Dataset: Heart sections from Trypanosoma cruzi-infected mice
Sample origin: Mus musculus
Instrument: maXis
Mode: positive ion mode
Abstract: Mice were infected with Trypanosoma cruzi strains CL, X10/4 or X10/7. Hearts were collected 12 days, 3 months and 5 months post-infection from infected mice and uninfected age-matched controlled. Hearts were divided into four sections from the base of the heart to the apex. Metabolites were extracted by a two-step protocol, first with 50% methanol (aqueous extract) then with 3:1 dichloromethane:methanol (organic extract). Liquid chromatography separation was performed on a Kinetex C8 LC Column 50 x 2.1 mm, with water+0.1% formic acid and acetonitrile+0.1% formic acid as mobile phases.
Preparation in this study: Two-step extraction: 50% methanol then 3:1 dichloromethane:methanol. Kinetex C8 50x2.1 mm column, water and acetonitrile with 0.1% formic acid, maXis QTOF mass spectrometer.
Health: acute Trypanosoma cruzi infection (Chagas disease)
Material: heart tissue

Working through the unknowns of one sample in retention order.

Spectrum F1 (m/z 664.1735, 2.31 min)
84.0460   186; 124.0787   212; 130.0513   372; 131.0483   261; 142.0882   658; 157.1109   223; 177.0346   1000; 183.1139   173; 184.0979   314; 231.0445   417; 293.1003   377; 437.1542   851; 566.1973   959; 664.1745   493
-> Losses from the precursor: H3PO4 to 566.1973. By mass alone: 84.0460 C4H6NO+. Commonly read as 84.0460 (glutamate or glutamine fragment), though other structures fit.

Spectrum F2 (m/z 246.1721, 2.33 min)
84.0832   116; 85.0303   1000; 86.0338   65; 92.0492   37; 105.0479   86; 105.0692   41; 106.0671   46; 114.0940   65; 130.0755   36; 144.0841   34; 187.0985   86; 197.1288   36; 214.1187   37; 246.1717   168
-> Tentative composition C12H24NO4+. Some main peaks are unassigned, so the spectrum may be mixed.

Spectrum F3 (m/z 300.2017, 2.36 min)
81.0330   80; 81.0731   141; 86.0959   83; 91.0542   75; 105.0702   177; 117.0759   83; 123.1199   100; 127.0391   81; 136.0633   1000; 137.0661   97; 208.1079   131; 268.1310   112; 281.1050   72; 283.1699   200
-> By mass alone: 86.0959 C5H12N+.

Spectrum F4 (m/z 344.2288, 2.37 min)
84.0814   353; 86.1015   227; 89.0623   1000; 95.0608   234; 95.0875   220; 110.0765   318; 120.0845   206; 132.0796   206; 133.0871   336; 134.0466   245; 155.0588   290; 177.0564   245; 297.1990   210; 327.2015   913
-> Tentative composition C14H34NO8+. A better scan would help confirm this. Some main peaks are unassigned, so the spectrum may be mixed.

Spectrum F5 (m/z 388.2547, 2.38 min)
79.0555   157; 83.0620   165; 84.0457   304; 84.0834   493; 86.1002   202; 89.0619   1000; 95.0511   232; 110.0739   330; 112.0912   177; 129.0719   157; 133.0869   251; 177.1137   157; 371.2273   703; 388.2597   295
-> Ion formula C16H38NO9+; adduct and structure open. A better scan would help confirm this. Some main peaks are unassigned, so the spectrum may be mixed.

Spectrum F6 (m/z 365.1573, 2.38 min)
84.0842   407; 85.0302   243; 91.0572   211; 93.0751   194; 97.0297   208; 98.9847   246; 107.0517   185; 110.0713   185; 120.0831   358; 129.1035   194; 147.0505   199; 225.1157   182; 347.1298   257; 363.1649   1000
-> By mass alone: 129.1035 C6H13N2O+, 97.0297 C5H5O2+.

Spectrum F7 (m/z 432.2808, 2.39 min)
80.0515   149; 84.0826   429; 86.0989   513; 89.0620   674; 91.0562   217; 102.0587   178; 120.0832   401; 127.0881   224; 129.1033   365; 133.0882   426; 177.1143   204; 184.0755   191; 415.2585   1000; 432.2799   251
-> By mass alone: 127.0881 C6H11N2O+.

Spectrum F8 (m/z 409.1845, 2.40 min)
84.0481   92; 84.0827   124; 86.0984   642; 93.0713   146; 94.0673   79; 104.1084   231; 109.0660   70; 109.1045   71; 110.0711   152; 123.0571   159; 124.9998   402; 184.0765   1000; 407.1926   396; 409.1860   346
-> By mass alone: 104.1084 C5H14NO+, 93.0713 C7H9+. Commonly read as 104.1084 (choline), though other structures fit.
